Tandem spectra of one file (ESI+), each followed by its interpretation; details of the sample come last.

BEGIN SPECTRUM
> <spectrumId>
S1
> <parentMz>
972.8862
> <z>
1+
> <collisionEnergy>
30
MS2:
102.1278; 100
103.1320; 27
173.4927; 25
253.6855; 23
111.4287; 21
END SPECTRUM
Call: Tentative composition C62H116NO6+. The selected precursor is its M+2 isotope peak. Elutes at 1256 s.

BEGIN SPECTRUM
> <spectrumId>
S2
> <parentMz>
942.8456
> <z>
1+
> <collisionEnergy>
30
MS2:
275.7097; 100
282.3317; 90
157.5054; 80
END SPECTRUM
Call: Tentative composition C60H112NO6+. A better scan would help confirm this. Much of the strong signal is not assigned to this ion. Elutes at 1257 s.

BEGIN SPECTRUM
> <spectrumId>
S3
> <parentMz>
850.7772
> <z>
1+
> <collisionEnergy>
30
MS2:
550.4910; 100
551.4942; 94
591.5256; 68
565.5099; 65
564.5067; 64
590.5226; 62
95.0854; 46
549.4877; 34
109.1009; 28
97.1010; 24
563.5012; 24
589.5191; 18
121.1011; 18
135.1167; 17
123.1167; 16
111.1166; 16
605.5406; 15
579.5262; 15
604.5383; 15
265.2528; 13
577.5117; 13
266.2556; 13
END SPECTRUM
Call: Ion formula C53H102NO6+; adduct and structure open. The selected precursor is its M+2 isotope peak. Elutes at 1255 s.

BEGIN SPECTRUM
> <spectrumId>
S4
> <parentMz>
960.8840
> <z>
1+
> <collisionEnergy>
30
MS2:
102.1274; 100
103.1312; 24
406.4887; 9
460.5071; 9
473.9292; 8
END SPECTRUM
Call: Tentative composition C61H116NO6+. The selected precursor is its M+2 isotope peak. Elutes at 1256 s.

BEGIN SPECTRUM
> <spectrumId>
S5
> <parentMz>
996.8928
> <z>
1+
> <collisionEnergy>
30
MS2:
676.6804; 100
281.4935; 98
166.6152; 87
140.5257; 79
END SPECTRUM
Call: Tentative composition C64H118NO6+. A better scan would help confirm this. Much of the strong signal is not assigned to this ion. Elutes at 1256 s.

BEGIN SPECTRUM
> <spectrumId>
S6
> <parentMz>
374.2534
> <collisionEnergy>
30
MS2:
88.1119; 100 C5H14N+
102.1278; 54 C6H16N+
160.8271; 20
84.1070; 19
87.9004; 19
END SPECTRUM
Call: Tentative composition C19H36NO6+. A better scan would help confirm this. Elutes at 1256 s.

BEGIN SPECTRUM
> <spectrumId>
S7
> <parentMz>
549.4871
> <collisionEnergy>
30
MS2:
549.4857; 100 C35H65O4+ (precursor)
95.0853; 60 C7H11+
109.1010; 34 C8H13+
81.0699; 31 C6H9+
88.1119; 30
97.1012; 29 C7H13+
83.0855; 20 C6H11+
69.0697; 19 C5H9+
121.1007; 17 C9H13+
123.1163; 15 C9H15+
371.2079; 14
92.9850; 13
END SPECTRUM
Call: Tentative composition C35H65O4+. Elutes at 1256 s.

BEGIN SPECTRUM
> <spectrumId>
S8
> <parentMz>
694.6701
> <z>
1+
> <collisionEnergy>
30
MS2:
97.1012; 100 C7H13+
111.1166; 53 C8H15+
83.0854; 48 C6H11+
617.6226; 46 C42H81O2+
533.8524; 28
233.2270; 27
213.7863; 25
85.1010; 24 C6H13+
86.0301; 24
END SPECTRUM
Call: Tentative composition C44H88NO4+. Elutes at 1256 s.
Chance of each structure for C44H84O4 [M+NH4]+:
  bis(16-methylheptadecyl) cyclohexane-1,1-dicarboxylate, CC(C)CCCCCCCCCCCCCCCOC(=O)C1(C(=O)OCCCCCCCCCCCCCCCC(C)C)CCCCC1 0.08
  bis(2-octyldodecyl) (E)-but-2-enedioate, CCCCCCCCCCC(CCCCCCCC)COC(=O)C=CC(=O)OCC(CCCCCCCC)CCCCCCCCCC 0.04
  bis(18-methylnonadecyl) but-2-enedioate, CC(C)CCCCCCCCCCCCCCCCCOC(=O)C=CC(=O)OCCCCCCCCCCCCCCCCCC(C)C 0.03
  other 0.85

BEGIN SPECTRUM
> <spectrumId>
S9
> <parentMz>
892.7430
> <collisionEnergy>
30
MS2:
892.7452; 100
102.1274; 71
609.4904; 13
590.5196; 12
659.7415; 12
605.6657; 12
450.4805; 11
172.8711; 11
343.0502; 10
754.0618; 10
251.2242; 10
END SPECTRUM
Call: Tentative composition C56H100NaO6+. The selected precursor is its M+1 isotope peak. The spectrum may be mixed. Elutes at 1256 s.

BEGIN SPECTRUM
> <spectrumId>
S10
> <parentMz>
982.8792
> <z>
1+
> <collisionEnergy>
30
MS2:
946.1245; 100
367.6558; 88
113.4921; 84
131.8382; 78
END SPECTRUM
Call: Tentative composition C63H116NO6+. Much of the strong signal is not assigned to this ion. Elutes at 1257 s.

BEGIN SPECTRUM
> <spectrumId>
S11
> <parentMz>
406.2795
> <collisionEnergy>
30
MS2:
88.1119; 100 C5H14N+
102.1277; 40 C6H16N+
161.9872; 24
370.3917; 23
117.0825; 22
64.9851; 19
END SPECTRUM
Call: Tentative composition C20H40NO7+. A better scan would help confirm this. Elutes at 1256 s.

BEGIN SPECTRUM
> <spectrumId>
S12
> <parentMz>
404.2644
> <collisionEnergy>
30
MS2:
88.1116; 100 C5H14N+
102.1277; 27 C6H16N+
83.0828; 16
END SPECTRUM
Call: Tentative composition C20H38NO7+. A better scan would help confirm this. The spectrum may be mixed. Elutes at 1256 s.

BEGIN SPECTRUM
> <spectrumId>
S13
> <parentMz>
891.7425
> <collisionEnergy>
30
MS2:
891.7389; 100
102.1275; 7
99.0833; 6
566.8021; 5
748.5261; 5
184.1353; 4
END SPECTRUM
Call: Ion formula C56H100NaO6+; adduct and structure open. A better scan would help confirm this. The spectrum may be mixed. Elutes at 1256 s.

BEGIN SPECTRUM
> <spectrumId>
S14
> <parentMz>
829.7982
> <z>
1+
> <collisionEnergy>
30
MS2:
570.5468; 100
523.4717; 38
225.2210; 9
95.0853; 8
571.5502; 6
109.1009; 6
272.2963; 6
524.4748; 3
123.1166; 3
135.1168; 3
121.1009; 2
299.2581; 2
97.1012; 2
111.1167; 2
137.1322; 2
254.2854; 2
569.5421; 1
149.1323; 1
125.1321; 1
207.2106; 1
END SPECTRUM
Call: Low-mass fragments fit 109.1009 C8H13+, 95.0853 C7H11+. No formula scored well. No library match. Elutes at 1257 s.

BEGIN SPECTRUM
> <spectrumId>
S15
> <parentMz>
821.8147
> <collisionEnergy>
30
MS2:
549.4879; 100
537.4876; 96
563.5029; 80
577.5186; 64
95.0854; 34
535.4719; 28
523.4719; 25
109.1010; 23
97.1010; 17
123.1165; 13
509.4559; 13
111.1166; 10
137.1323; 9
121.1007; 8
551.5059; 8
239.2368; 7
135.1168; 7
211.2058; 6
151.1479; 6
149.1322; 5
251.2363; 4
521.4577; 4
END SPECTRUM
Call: Low-mass fragments fit 151.1479 C11H19+, 137.1323 C10H17+, 135.1168 C10H15+, 123.1165 C9H15+, 121.1007 C9H13+, 111.1166 C8H15+, 109.1010 C8H13+, 97.1010 C7H13+, 95.0854 C7H11+. No formula scored well. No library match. Elutes at 1257 s.

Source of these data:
Source: Caenorhabditis elegans
MS platform: Thermo Orbitrap ID-X Tribrid
Run details: time: day 1 adult; medium: NGM plates with OP50, 51 mM NaCl; method: positive mode lipidomics, C18; material: whole worms (day 1 adults); genotype: osm-8(dr170) mutant; sample source: C.Elegans tissue
Data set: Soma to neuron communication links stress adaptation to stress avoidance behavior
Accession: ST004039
